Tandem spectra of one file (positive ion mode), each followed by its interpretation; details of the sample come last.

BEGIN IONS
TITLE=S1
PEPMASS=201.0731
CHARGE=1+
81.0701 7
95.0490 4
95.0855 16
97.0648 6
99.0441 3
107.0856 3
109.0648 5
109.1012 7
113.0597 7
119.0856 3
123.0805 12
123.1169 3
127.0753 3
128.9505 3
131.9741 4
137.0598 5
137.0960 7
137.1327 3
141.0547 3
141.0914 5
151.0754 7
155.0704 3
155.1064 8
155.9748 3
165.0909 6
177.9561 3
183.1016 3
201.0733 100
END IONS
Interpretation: Tentative composition C7H14NaO5+. Another ion of the same compound would help confirm this. It comes off at 55 s.

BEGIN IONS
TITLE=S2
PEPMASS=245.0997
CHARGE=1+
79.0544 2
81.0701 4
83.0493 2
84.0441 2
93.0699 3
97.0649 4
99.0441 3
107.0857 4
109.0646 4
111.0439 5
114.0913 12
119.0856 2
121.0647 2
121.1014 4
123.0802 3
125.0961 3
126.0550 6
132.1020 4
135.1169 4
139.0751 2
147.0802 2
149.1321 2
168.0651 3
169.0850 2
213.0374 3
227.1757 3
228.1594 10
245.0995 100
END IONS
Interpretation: Tentative composition C9H18NaO6+. This scan alone may not settle the call. It comes off at 57 s.

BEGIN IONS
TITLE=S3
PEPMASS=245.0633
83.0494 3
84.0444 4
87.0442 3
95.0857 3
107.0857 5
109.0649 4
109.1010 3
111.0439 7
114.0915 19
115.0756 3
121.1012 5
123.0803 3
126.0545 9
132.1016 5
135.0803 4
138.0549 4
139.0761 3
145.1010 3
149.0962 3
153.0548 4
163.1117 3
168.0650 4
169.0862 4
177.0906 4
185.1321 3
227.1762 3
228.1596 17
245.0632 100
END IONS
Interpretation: Fragments with one fitting formula: 138.0549 C7H8NO2+, 126.0545 C6H8NO2+, 115.0756 C6H11O2+, 107.0857 C8H11+, 87.0442 C4H7O2+, 84.0444 C4H6NO+, 83.0494 C5H7O+. Commonly read as 84.0444 (glutamate or glutamine fragment), though other structures fit. It comes off at 58 s.

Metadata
Source given for the study: environmental samples
Acquired on: Q Exactive
Extract: solid phase extraction (PPL), methanol
Method: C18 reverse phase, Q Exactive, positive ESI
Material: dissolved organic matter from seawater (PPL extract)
Project: Lab ETNP 2017 and 2018
